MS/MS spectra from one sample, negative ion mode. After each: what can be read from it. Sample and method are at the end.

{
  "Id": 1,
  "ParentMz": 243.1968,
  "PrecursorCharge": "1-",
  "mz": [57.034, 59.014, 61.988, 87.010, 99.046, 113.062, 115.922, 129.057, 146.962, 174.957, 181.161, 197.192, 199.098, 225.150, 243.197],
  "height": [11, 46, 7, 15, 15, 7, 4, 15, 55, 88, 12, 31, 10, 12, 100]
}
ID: Ion formula C14H27O3-; adduct and structure open. The spectrum may be mixed. Retention time: 4.1 min. Energy setting: 30.

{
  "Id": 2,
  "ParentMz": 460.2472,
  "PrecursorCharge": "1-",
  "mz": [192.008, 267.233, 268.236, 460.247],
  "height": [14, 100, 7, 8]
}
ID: Tentative composition C22H39NO7P-. Confidence 0.71. Retention time: 4.2 min. Energy setting: 30.

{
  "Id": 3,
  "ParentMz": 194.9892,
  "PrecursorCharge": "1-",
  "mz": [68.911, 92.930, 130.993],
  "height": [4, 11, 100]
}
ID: Ranked ion formulas (unconfirmed): C5H8O4PS- 0.13. Retention time: 4.2 min. Energy setting: 30.

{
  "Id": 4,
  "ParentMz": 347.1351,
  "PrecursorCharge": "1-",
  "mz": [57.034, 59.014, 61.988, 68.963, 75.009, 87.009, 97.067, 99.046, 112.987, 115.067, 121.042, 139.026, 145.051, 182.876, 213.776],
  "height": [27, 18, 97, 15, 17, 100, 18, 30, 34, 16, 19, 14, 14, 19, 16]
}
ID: Tentative composition C15H23O9-. A better scan would help confirm this. Retention time: 4.2 min. Energy setting: 30.

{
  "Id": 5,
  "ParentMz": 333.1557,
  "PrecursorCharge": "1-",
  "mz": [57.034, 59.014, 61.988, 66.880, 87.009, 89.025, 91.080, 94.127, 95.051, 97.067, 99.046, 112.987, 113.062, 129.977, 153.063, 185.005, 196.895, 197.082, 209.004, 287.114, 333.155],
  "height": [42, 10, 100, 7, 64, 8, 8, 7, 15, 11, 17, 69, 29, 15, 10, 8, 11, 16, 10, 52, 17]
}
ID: Tentative composition C15H25O8-. The call may need more than this one scan. The spectrum may be mixed. Retention time: 4.2 min. Energy setting: 30.

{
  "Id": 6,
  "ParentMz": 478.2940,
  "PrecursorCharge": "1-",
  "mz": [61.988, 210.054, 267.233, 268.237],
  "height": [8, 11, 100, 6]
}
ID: Fragment formulas: 267.233 C17H31O2-, 210.054 C6H13NO5P-. Likely formula C23H46NO7P ([M-H]-, ion C23H45NO7P-). Class: Glycerophospholipids. Confidence 0.76. Retention time: 4.4 min. Energy setting: 30.
Possible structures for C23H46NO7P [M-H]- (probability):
  CCCCCCCC=CCCCCCCCC(=O)OCC(O)COP(=O)(O)OCCNC (in silico) (0.13)
  CCCCCCC1CC1CCCCCCCC(=O)OCC(O)COP(=O)(O)OCCNC (in silico) (0.03)
  other (0.84)

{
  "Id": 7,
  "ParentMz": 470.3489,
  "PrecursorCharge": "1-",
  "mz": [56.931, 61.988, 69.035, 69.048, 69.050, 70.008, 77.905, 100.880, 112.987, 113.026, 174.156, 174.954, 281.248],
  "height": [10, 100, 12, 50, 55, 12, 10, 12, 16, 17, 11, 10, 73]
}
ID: Peaks explained: 281.248 C18H33O2-, 69.035 C4H5O-. Tentative composition C26H48NO6-. Retention time: 4.5 min. Energy setting: 30.

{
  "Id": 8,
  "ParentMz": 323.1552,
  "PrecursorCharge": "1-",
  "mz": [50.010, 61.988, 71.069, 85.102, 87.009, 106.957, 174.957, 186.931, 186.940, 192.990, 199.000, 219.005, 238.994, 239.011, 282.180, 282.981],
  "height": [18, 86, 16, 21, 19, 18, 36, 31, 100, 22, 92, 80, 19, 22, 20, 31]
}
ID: Small ions: 87.009 C3H3O3-, 85.102 C6H13-. Retention time: 4.5 min. Energy setting: 30.

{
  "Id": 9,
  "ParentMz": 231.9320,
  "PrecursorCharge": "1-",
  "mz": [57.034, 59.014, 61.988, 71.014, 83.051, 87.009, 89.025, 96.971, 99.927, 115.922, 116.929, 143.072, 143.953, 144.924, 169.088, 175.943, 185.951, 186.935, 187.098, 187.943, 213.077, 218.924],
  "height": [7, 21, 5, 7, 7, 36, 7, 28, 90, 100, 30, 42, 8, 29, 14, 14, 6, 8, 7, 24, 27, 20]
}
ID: Reads as inorganic or metal-containing ion. Confidence 0.80. Retention time: 4.6 min. Energy setting: 30.

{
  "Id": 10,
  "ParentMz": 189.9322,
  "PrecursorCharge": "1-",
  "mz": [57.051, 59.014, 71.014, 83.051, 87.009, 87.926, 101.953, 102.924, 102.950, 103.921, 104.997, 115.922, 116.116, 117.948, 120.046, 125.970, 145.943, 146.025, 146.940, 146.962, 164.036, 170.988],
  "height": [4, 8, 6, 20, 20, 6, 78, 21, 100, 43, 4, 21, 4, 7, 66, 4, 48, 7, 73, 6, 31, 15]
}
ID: Reads as inorganic or metal-containing ion. Confidence 0.80. Retention time: 4.6 min. Energy setting: 30.

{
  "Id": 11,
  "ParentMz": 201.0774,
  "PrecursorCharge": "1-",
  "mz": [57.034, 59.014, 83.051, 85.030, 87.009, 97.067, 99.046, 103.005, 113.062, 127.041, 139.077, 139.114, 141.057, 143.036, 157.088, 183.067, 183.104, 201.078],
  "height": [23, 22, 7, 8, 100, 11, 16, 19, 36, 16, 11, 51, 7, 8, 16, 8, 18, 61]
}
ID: Tentative composition C9H13O5-. Confidence 0.85. Retention time: 4.6 min. Energy setting: 30.

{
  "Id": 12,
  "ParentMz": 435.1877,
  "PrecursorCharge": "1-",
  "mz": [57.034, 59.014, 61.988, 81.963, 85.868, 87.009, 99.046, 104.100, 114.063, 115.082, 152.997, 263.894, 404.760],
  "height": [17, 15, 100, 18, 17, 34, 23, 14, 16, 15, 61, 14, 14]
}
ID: Small ions: 87.009 C3H3O3-, 59.014 C2H3O2-, 57.034 C3H5O-. Retention time: 4.7 min. Energy setting: 30.

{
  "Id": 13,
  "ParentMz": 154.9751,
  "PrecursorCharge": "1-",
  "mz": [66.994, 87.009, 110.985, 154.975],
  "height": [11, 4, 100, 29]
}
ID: Ranked ion formulas (unconfirmed): C3H4ClO5- 0.24. Neutral losses: CO2 to 110.985. Retention time: 4.7 min. Energy setting: 30.

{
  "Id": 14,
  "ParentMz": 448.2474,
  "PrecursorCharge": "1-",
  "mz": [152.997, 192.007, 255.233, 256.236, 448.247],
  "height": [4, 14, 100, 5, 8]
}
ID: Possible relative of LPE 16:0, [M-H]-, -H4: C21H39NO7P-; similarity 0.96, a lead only. Retention time: 4.7 min. Energy setting: 30.

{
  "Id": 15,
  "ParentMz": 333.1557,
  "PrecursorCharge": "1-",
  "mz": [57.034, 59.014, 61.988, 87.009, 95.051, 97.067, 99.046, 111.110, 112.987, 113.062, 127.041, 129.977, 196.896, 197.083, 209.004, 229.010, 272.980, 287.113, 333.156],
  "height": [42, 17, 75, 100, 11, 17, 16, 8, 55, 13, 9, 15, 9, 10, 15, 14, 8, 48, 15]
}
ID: Tentative composition C15H25O8-. The call may need more than this one scan. Confidence 0.73. The spectrum may be mixed. Retention time: 4.9 min. Energy setting: 30.

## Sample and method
Source: Homo sapiens
MS platform: Thermo Q Exactive Orbitrap
Preparation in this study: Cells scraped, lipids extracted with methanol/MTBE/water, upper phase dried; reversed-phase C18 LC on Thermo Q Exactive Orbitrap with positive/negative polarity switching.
Sample: extract: methanol/MTBE/water lipid extraction (upper MTBE phase); strain: MiaPaCa-2; material: pancreatic cancer cells; chromatography: Reversed phase; Cadenza CD-C18 HPLC column (3.0 μm) 2.0 mm i.d. x 150 mm length (Imtakt, CD025)
Study: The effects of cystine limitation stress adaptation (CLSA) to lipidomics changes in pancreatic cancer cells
